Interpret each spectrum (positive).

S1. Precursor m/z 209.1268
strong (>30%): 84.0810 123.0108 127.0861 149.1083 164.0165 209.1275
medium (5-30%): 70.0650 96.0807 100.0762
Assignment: Small ions: 127.0861 C6H11N2O+, 100.0762 C5H10NO+, 96.0807 C6H10N+, 84.0810 C5H10N+, 70.0650 C4H8N+. Elutes at 1.0 min.

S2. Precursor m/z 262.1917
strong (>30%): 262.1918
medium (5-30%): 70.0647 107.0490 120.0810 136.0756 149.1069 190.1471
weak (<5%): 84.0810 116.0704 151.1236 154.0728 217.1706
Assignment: Losses from the precursor: CH3NO to 217.1706. Small ions: 149.1069 C9H13N2+, 136.0756 C8H10NO+, 120.0810 C8H10N+, 107.0490 C7H7O+, 84.0810 C5H10N+, 70.0647 C4H8N+. Elutes at 1.7 min.

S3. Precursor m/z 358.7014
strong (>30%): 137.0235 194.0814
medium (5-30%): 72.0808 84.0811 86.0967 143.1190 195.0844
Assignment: Small ions: 86.0967 C5H12N+, 84.0811 C5H10N+, 72.0808 C4H10N+. Elutes at 2.4 min.

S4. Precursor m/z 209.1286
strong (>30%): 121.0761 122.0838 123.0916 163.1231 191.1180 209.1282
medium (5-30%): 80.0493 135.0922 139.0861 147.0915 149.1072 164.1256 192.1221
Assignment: Best ion formula, uncertain: C11H17N2O2+. This spectrum alone may not be enough to confirm it. Confidence 0.64. Elutes at 4.0 min.
Assigned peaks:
209.1282: C11H17N2O2+ precursor
191.1180: C11H15N2O+
163.1231: C10H15N2+
149.1072: C9H13N2+
147.0915: C9H11N2+
139.0861: C7H11N2O+
135.0922: C8H11N2+
123.0916: C7H11N2+
122.0838: C7H10N2+•
121.0761: C7H9N2+
80.0493: C5H6N+

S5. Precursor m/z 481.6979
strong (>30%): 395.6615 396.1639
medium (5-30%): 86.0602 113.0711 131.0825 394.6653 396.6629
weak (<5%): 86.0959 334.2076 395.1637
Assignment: Small ions: 113.0711 C5H9N2O+, 86.0602 C4H8NO+. Elutes at 4.4 min.

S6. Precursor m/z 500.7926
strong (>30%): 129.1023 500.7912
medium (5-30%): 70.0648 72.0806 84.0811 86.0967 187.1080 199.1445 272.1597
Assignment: Small ions: 129.1023 C6H13N2O+, 86.0967 C5H12N+, 84.0811 C5H10N+, 72.0806 C4H10N+, 70.0648 C4H8N+. Elutes at 4.5 min.

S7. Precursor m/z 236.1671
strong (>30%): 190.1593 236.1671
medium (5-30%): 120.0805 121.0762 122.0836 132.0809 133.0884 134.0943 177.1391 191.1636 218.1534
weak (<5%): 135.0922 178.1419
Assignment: Unknown. Elutes at 4.7 min.

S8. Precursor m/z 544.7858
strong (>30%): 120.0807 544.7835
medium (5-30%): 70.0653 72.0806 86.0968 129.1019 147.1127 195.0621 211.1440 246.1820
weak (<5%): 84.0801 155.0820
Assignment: Small ions: 155.0820 C7H11N2O2+, 147.1127 C6H15N2O2+, 129.1019 C6H13N2O+, 120.0807 C8H10N+, 86.0968 C5H12N+, 72.0806 C4H10N+, 70.0653 C4H8N+. Elutes at 4.8 min.

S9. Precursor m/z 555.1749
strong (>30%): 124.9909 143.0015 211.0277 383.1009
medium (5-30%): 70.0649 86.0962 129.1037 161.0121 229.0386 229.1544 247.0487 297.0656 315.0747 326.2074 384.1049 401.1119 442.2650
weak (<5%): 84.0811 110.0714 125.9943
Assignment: Small ions: 86.0962 C5H12N+, 70.0649 C4H8N+. Elutes at 5.1 min.

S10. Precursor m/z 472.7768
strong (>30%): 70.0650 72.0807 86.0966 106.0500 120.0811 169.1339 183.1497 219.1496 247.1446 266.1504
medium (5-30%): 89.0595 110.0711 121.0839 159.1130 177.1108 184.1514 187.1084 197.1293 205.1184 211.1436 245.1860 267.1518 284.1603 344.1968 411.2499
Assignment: Small ions: 169.1339 C9H17N2O+, 159.1130 C7H15N2O2+, 120.0811 C8H10N+, 110.0711 C5H8N3+, 106.0500 C3H8NO3+, 89.0595 C4H9O2+, 86.0966 C5H12N+, 72.0807 C4H10N+, 70.0650 C4H8N+. Elutes at 6.2 min.

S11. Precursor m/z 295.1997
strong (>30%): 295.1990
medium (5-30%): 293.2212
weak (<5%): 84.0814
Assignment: Ion formula C14H28N2NaO3+; adduct and structure open. This ion alone may not settle the call. Elutes at 6.4 min.

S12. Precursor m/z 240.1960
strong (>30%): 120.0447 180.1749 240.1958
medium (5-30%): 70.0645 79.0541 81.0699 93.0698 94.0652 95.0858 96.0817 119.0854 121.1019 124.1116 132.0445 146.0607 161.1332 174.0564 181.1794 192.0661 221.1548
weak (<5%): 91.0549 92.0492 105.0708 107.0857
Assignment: Best ion formula, uncertain: C14H26NO2+. Confidence 0.54. Elutes at 6.7 min.
Assigned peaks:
240.1958: C14H26NO2+ precursor
180.1749: C12H22N+
161.1332: C12H17+
124.1116: C8H14N+
121.1019: C9H13+
119.0854: C9H11+
107.0857: C8H11+
105.0708: C8H9+
96.0817: C6H10N+
95.0858: C7H11+
94.0652: C6H8N+
93.0698: C7H9+
92.0492: C6H6N+
91.0549: C7H7+
81.0699: C6H9+
79.0541: C6H7+
70.0645: C4H8N+

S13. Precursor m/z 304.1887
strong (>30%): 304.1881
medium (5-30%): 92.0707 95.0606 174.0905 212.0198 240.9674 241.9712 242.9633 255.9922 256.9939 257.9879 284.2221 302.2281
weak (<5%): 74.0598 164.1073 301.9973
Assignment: Small ions: 164.1073 C10H14NO+, 95.0606 C5H7N2+, 92.0707 C3H10NO2+, 74.0598 C3H8NO+. Elutes at 6.9 min.

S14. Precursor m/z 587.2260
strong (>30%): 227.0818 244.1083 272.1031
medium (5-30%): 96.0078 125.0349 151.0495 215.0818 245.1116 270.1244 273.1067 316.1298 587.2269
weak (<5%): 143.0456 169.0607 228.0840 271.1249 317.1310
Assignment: Small ions: 125.0349 C5H5N2O2+, 96.0078 C4H2NO2+. Elutes at 7.5 min.

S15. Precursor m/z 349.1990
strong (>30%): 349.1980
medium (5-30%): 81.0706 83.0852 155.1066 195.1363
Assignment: Ion C18H30NaO5+, likely [M+Na]+ of C18H30O5; structure open. Confidence 0.70. Elutes at 7.8 min.
Assigned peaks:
349.1980: C18H30NaO5+ precursor
195.1363: C10H20NaO2+
155.1066: C9H15O2+
83.0852: C6H11+
81.0706: C6H9+
Structure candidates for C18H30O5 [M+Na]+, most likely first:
O=C(OCCOCCOC(=O)C1CCCCC1)C1CCCCC1: 0.34
not listed: 0.66

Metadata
Sample origin: Burkholderia cenocepacia
Instrument: impact II
Run details: method: positive mode, impact II; strain: K56-2; medium: synthetic CF sputum medium (SCFM2); genotype: wild type
Study: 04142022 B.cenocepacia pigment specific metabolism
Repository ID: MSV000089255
